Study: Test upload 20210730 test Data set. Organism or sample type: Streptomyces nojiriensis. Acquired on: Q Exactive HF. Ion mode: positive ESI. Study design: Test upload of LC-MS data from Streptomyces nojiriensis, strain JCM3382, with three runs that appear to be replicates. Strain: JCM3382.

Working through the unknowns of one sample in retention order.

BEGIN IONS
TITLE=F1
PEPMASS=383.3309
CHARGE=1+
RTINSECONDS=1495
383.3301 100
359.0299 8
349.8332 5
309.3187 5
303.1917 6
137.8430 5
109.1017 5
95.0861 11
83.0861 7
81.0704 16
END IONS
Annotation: Best ion formula, uncertain: C27H43O+. This scan alone may not settle the call.
Fragment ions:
- 81.0704 C6H9+
- 83.0861 C6H11+
- 95.0861 C7H11+
- 109.1017 C8H13+
- 383.3301 C27H43O+ (precursor)
Possible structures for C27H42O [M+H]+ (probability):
- 3,5-cholestadien-7-one, CC(C)CCCC(C)C1CCC2C3C(=O)C=C4C=CCCC4(C)C3CCC12C 11%
- CC(C)CCCC(C)C1CCC2C3C(C=O)=C4C=CCCC4(C)C3CCC12C 7%
- CC(C)CCCC(C)C1CCC2C3C=CC4CC(=O)C=CC4(C)C3CCC12C 4%
- none of these 78%

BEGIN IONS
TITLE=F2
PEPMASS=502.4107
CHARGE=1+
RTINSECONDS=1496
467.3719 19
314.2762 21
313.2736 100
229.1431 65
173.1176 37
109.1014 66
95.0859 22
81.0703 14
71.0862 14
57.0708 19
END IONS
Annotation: Best ion formula, uncertain: C28H56NO6+.
Fragment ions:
- 57.0708 C4H9+
- 71.0862 C5H11+
- 81.0703 C6H9+
- 95.0859 C7H11+
- 109.1014 C8H13+
- 173.1176 C9H17O3+
- 229.1431 C12H21O4+
- 313.2736 C19H37O3+

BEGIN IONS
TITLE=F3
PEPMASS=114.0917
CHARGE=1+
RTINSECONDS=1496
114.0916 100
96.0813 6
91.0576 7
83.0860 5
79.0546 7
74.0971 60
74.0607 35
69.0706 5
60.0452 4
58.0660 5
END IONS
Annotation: Best ion formula, uncertain: C6H12NO+.
Fragment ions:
- 58.0660 C3H8N+ loss of C3H4O
- 60.0452 C2H6NO+ loss of C4H6
- 69.0706 C5H9+ loss of CH3NO
- 74.0607 C3H8NO+ loss of C3H4
- 79.0546 C6H7+ loss of H2O + NH3
- 96.0813 C6H10N+ loss of H2O
- 114.0916 C6H12NO+ (precursor)

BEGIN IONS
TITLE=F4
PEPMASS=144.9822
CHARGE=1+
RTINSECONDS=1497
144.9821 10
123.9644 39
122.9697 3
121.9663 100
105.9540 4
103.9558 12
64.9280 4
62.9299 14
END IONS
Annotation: Reads as inorganic or metal-containing ion.

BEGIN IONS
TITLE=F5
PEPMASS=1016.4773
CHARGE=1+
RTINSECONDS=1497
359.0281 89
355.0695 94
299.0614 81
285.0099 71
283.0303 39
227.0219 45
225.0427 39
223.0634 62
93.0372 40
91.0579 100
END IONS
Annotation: Reads as siloxane background ion.

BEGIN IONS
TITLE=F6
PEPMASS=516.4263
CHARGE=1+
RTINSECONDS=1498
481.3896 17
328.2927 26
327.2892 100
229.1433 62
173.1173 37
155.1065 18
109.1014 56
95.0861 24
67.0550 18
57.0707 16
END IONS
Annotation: Best ion formula, uncertain: C29H58NO6+.
Fragment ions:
- 57.0707 C4H9+
- 67.0550 C5H7+
- 95.0861 C7H11+
- 109.1014 C8H13+
- 155.1065 C9H15O2+
- 173.1173 C9H17O3+
- 229.1433 C12H21O4+
- 327.2892 C20H39O3+
- 481.3896 C29H53O5+ loss of H2O + NH3

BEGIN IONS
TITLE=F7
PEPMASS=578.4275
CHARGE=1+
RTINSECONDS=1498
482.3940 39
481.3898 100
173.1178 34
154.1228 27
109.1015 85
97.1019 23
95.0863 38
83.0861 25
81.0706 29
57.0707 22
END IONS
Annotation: Fragments with one fitting formula: 173.1178 C9H17O3+, 154.1228 C9H16NO+, 109.1015 C8H13+, 97.1019 C7H13+, 83.0861 C6H11+.

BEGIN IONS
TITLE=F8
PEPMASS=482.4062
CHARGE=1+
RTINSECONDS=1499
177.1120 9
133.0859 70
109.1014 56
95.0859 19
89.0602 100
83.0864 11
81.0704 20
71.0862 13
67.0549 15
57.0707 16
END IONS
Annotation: Ion C25H56NO7+, likely [M+NH4]+ of C25H52O7; structure open. This scan alone may not settle the call.
Fragment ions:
- 57.0707 C4H9+
- 67.0549 C5H7+
- 71.0862 C5H11+
- 81.0704 C6H9+
- 83.0864 C6H11+
- 95.0859 C7H11+
- 109.1014 C8H13+
Possible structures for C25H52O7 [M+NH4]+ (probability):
- CCCCCCCCCCCCCOCCOCCOCCOCCOCCOCCO 17%
- CCCCCCCCCCCC(C)OCCOCCOCCOCCOCCOCCO (in silico) 10%
- CC(C)CCCCCCCCCCOCCOCCOCCOCCOCCOCCO 3%
- none of these 70%

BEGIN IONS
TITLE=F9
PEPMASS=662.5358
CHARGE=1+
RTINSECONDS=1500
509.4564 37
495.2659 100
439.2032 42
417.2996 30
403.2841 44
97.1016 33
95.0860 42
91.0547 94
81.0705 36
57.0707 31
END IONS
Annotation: Ion C40H72NO6+, likely [M+NH4]+ of C40H68O6; structure open.
Fragment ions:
- 57.0707 C4H9+
- 81.0705 C6H9+
- 91.0547 C7H7+
- 95.0860 C7H11+
- 97.1016 C7H13+
- 403.2841 C25H39O4+
- 509.4564 C32H61O4+

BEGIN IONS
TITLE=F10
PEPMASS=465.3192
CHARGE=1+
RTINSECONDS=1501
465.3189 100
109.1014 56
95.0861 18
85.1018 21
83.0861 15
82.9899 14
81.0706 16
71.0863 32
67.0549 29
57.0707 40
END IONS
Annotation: Best ion formula, uncertain: C25H46NaO6+.
Fragment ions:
- 57.0707 C4H9+
- 67.0549 C5H7+
- 71.0863 C5H11+
- 81.0706 C6H9+
- 83.0861 C6H11+
- 85.1018 C6H13+
- 95.0861 C7H11+
- 109.1014 C8H13+
- 465.3189 C25H46NaO6+ (precursor)

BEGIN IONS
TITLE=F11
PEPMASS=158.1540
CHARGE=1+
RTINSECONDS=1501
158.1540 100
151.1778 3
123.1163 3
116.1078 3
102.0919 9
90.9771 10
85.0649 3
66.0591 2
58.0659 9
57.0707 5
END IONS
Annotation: Ion formula C9H20NO+; adduct and structure open.
Fragment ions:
- 57.0707 C4H9+
- 58.0659 C3H8N+
- 85.0649 C5H9O+ loss of C4H11N
- 102.0919 C5H12NO+ loss of C4H8
- 116.1078 C6H14NO+ loss of C3H6
- 123.1163 C9H15+ loss of H2O + NH3
- 158.1540 C9H20NO+ (precursor)

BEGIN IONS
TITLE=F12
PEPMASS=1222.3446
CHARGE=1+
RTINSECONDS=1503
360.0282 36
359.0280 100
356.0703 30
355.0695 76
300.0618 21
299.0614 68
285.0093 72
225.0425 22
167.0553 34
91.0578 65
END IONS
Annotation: Reads as siloxane background ion.

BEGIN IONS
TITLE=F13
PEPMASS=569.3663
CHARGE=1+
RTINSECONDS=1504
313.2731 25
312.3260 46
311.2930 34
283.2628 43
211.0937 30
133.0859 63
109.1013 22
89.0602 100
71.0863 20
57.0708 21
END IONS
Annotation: Fragments with one fitting formula: 133.0859 C6H13O3+, 109.1013 C8H13+, 89.0602 C4H9O2+. Commonly read as 133.0859 (polyethylene glycol unit), 89.0602 (polyethylene glycol unit), though other structures fit.

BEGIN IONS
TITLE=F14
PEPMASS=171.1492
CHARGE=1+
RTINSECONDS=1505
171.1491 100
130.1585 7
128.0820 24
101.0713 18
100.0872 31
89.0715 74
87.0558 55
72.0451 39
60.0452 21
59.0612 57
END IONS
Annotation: Ion C9H19N2O+, likely [M+H]+ of C9H18N2O; structure open.
Fragment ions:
- 59.0612 C2H7N2+
- 60.0452 C2H6NO+
- 72.0451 C3H6NO+ loss of C6H13N
- 87.0558 C3H7N2O+ loss of C6H12
- 89.0715 C3H9N2O+ loss of C6H10
- 101.0713 C4H9N2O+ loss of C5H10
- 171.1491 C9H19N2O+ (precursor)

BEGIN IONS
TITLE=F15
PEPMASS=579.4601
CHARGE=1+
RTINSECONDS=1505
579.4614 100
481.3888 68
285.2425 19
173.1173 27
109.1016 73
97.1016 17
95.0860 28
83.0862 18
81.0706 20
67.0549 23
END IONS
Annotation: Fragments with one fitting formula: 173.1173 C9H17O3+, 109.1016 C8H13+, 97.1016 C7H13+, 95.0860 C7H11+, 83.0862 C6H11+.

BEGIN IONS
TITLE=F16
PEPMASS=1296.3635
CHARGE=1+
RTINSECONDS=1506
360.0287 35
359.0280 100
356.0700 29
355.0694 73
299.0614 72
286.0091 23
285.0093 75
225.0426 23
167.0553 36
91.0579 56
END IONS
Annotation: Reads as siloxane background ion.

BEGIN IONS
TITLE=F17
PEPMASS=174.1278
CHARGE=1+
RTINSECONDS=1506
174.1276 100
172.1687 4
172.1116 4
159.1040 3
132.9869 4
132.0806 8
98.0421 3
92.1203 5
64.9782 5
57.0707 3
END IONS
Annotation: Ion C12H16N+, likely [M+H]+ of C12H15N; structure open.

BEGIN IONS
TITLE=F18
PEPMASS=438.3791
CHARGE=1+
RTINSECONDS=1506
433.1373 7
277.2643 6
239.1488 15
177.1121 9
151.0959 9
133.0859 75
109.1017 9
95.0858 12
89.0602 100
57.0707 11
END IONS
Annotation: Ion C23H52NO6+, likely [M+NH4]+ of C23H48O6; structure open. Likely class: Organooxygen compounds.
Fragment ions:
- 57.0707 C4H9+
- 95.0858 C7H11+
- 109.1017 C8H13+
- 151.0959 C6H15O4+
- 239.1488 C10H23O6+
Possible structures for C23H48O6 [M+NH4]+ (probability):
- 2-[2-[2-[2-(2-tridecoxyethoxy)ethoxy]ethoxy]ethoxy]ethanol, CCCCCCCCCCCCCOCCOCCOCCOCCOCCO 13%
- CCCCCCCCCCCC(C)OCCOCCOCCOCCOCCO (in silico) 8%
- CCCCCCCC(CCCCC)OCCOCCOCCOCCOCCO 3%
- none of these 76%

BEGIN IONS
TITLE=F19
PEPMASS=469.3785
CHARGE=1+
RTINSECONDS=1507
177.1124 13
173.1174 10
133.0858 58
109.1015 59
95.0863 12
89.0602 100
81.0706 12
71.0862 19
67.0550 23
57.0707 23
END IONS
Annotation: Ion formula C26H55NaO3P+; adduct and structure open. This ion alone may not settle the call.

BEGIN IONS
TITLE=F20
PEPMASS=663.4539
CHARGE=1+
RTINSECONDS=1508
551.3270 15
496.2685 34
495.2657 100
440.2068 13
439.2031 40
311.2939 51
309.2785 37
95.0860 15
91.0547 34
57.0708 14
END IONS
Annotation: Ion C42H64O4P+, likely [M+H]+ of C42H63O4P; structure open.
Fragment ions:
- 57.0708 C4H9+
- 91.0547 C7H7+
- 95.0860 C7H11+
- 439.2031 C26H32O4P+
- 495.2657 C30H40O4P+

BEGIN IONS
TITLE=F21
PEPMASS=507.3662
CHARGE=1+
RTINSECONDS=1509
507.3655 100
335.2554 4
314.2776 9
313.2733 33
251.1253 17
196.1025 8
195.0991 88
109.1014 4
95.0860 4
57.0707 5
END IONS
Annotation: Best ion formula, uncertain: C28H52NaO6+.
Fragment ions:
- 57.0707 C4H9+
- 95.0860 C7H11+
- 109.1014 C8H13+
- 195.0991 C9H16NaO3+
- 251.1253 C12H20NaO4+
- 507.3655 C28H52NaO6+ (precursor)

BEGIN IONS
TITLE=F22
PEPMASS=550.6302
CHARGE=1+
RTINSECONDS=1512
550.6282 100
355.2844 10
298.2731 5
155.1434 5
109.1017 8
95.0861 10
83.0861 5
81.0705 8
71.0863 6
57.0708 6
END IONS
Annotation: Fragments with one fitting formula: 155.1434 C10H19O+, 109.1017 C8H13+, 95.0861 C7H11+, 83.0861 C6H11+.

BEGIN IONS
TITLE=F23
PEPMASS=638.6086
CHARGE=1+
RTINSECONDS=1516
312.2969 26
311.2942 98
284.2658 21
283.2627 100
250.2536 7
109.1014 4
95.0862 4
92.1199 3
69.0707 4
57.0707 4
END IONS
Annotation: Best ion formula, uncertain: C40H80NO4+.

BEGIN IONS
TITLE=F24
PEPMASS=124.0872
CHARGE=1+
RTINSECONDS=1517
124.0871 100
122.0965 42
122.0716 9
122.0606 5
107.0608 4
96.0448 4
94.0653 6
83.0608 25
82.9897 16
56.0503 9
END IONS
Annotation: Ion formula C6H10N3+; adduct and structure open.

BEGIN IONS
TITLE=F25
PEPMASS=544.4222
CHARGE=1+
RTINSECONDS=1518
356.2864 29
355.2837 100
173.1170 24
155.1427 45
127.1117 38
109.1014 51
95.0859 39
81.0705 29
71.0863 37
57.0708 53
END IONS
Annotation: Best ion formula, uncertain: C30H58NO7+. The call may need more than this one scan.
Fragment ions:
- 57.0708 C4H9+
- 71.0863 C5H11+
- 81.0705 C6H9+
- 95.0859 C7H11+
- 109.1014 C8H13+
- 127.1117 C8H15O+
- 155.1427 C10H19O+
- 173.1170 C9H17O3+

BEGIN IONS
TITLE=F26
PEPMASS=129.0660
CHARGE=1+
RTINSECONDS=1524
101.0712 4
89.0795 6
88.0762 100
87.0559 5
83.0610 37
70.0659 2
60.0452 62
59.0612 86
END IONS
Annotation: Ion formula C5H9N2O2+; adduct and structure open.
Fragment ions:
- 59.0612 C2H7N2+ loss of C3H2O2
- 60.0452 C2H6NO+ loss of C3H3NO
- 83.0610 C4H7N2+ loss of CH2O2
- 87.0559 C3H7N2O+ loss of C2H2O

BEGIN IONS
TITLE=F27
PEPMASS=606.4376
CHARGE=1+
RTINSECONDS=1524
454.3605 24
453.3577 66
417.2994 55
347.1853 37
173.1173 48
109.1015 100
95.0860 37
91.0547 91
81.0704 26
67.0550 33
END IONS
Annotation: Ranked ion formulas (unconfirmed): C35H60NO7+ (73% of fragment height). If C35H60NO7+: fragments: 453.3577 C27H49O5+, 347.1853 C20H27O5+, 173.1173 C9H17O3+, 109.1015 C8H13+, 95.0860 C7H11+, 91.0547 C7H7+, 81.0704 C6H9+, 67.0550 C5H7+.

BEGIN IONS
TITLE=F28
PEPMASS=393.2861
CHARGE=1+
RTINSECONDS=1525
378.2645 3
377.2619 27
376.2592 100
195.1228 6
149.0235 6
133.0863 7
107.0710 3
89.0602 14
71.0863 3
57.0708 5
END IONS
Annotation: Best ion formula, uncertain: C21H37N4O3+.
Fragment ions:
- 57.0708 C4H9+
- 149.0235 C8H5O3+
- 376.2592 C21H34N3O3+ loss of NH3
Possible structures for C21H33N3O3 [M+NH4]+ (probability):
- CC(C)(C)C(=O)Nc1cc(NC(=O)C(C)(C)C)cc(NC(=O)C(C)(C)C)c1 25%
- none of these 75%

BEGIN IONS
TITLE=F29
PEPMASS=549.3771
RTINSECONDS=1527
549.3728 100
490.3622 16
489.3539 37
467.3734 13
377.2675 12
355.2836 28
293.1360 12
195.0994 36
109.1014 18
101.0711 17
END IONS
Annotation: Fragments with one fitting formula: 109.1014 C8H13+, 101.0711 C4H9N2O+.

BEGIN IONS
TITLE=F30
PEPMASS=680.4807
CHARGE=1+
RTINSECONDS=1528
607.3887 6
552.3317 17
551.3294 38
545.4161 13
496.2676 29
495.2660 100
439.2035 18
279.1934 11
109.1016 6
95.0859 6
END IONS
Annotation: [M+NH4]+ of C42H63O4P; a weak lead is Tris(2,4-di-tert-butylphenyl)phosphate, CC(C)(C)c1ccc(OP(=O)(Oc2ccc(C(C)(C)C)cc2C(C)(C)C)Oc2ccc(C(C)(C)C)cc2C(C)(C)C)c(C(C)(C)C)c1 or something close to it.
Fragment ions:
- 95.0859 C7H11+
- 109.1016 C8H13+
- 439.2035 C26H32O4P+
- 495.2660 C30H40O4P+
- 545.4161 C41H53+
- 551.3294 C34H48O4P+
Possible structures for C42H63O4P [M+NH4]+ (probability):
- Tris(2,4-di-tert-butylphenyl)phosphate, CC(C)(C)c1ccc(OP(=O)(Oc2ccc(C(C)(C)C)cc2C(C)(C)C)Oc2ccc(C(C)(C)C)cc2C(C)(C)C)c(C(C)(C)C)c1 42%
- tris(3,5-ditert-butylphenyl) phosphate, CC(C)(C)c1cc(OP(=O)(Oc2cc(C(C)(C)C)cc(C(C)(C)C)c2)Oc2cc(C(C)(C)C)cc(C(C)(C)C)c2)cc(C(C)(C)C)c1 5%
- none of these 53%
